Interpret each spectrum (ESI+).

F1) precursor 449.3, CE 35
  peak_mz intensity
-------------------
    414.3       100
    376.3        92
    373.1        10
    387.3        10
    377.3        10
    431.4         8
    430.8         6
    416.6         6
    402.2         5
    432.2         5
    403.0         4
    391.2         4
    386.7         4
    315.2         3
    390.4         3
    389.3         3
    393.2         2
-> Best ion formula, uncertain: C24H49O7+. This spectrum alone may not be enough to confirm it. RT 104 s.

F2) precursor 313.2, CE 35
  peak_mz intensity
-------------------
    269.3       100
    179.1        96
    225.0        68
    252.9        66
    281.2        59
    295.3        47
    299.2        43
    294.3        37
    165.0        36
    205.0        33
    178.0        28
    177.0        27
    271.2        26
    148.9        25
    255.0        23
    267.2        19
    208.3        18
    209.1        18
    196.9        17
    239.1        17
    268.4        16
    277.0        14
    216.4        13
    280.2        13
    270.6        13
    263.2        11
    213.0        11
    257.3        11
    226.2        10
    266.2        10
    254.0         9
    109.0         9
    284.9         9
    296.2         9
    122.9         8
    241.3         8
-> Best ion formula, uncertain: C15H30NaO5+. This spectrum alone may not be enough to confirm it. RT 107 s.

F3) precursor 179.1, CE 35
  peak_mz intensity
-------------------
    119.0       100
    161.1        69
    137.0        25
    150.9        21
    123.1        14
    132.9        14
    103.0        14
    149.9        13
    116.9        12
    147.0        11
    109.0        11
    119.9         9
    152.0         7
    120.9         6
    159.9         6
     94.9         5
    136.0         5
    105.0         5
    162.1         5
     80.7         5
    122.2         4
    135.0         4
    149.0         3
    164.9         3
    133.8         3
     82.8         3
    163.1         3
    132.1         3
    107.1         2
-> Best ion formula, uncertain: C9H11N2S+. This spectrum alone may not be enough to confirm it. RT 150 s.

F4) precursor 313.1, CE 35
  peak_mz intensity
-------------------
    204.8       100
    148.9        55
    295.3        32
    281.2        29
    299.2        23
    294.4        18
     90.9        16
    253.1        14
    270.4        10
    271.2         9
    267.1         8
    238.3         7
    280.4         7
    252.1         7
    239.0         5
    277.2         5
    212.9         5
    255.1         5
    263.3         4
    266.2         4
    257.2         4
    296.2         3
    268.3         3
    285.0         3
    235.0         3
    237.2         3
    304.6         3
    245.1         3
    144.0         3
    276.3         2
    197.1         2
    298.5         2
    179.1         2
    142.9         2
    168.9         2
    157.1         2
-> Best ion formula, uncertain: C19H21O4+. This spectrum alone may not be enough to confirm it. RT 170 s.

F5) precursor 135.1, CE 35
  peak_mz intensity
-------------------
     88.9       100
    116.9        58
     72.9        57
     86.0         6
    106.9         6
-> Best ion formula, uncertain: C6H15O3+. This spectrum alone may not be enough to confirm it. RT 204 s.

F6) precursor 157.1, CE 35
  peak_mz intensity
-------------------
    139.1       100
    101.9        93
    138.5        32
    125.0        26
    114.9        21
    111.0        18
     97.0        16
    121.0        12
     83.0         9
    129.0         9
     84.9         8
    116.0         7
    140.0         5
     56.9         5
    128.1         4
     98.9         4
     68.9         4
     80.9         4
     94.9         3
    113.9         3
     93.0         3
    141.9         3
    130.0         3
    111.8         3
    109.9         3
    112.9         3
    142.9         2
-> Best ion formula, uncertain: C6H14NaO3+. This spectrum alone may not be enough to confirm it. RT 214 s.

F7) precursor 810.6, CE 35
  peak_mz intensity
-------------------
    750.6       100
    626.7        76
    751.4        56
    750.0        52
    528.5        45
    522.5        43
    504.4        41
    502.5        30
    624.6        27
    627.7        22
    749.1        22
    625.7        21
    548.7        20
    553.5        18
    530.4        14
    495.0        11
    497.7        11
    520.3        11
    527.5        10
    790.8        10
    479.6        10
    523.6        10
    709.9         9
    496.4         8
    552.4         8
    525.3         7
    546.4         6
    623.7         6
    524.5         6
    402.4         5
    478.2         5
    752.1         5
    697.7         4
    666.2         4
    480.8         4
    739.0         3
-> Best ion formula, uncertain: C46H85NO8P+. This spectrum alone may not be enough to confirm it. RT 417 s.

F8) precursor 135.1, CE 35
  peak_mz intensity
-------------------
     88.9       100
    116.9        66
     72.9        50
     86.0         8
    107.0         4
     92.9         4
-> Best ion formula, uncertain: C6H15O3+. This spectrum alone may not be enough to confirm it. RT 434 s.

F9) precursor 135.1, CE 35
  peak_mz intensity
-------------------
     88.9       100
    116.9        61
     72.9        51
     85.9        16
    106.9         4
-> Best ion formula, uncertain: C6H15O3+. This spectrum alone may not be enough to confirm it. RT 459 s.

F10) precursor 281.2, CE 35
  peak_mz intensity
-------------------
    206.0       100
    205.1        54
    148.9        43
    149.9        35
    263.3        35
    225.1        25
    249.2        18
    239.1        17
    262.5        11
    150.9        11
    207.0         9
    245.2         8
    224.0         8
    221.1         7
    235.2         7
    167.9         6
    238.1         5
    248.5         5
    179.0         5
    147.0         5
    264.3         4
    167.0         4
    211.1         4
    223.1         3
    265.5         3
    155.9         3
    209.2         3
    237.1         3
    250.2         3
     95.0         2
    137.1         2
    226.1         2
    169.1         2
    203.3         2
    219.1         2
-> Best ion formula, uncertain: C14H26NaO4+. This spectrum alone may not be enough to confirm it. RT 512 s.

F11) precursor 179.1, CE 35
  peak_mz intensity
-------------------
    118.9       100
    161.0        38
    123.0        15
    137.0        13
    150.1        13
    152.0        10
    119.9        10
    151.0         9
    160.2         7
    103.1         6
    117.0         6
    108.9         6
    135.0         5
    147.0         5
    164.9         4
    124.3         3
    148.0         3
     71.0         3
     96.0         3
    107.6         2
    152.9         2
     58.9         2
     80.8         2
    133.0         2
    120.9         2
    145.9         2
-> Best ion formula, uncertain: C9H11N2S+. This spectrum alone may not be enough to confirm it. RT 538 s.

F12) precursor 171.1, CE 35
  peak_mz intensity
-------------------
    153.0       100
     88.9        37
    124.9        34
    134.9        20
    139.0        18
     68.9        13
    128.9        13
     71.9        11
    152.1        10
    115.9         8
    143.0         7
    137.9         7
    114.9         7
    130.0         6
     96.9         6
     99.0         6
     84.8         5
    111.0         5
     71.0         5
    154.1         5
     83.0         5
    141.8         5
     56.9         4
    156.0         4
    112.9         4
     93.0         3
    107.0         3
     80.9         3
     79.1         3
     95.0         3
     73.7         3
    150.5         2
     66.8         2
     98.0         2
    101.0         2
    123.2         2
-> Best ion formula, uncertain: C5H11N6O+. This spectrum alone may not be enough to confirm it. RT 572 s.

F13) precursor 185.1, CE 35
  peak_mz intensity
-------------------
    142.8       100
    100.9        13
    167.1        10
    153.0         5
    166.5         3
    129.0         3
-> Best ion formula, uncertain: C8H13N2O3+. This spectrum alone may not be enough to confirm it. RT 639 s.

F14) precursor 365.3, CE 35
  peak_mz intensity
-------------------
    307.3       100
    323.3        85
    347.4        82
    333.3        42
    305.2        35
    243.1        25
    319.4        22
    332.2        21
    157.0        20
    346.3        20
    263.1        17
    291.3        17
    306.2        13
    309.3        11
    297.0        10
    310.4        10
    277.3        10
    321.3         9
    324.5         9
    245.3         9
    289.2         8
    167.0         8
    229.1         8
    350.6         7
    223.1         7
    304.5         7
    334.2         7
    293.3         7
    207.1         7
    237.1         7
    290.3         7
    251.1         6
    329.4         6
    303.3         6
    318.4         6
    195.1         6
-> Best ion formula, uncertain: C18H41N2O5+. This spectrum alone may not be enough to confirm it. RT 659 s.

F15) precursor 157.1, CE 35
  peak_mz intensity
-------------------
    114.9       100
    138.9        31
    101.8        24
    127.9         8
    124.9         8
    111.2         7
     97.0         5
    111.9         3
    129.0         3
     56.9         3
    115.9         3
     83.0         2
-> Best ion formula, uncertain: C6H14NaO3+. This spectrum alone may not be enough to confirm it. RT 674 s.

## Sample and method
Acquired on: Thermo LTQ XL
Sample: run type: pooled QC; chromatography: Reversed phase; Agilent Pursuit 5 C18 (150 x 2.1mm, 5um); material: Blood (plasma)
Title: Development of Novel Pancreatic Cancer Diagnostic Biomarkers via Lipidomic Profiling - Untargeted metabolomics in mice plasma
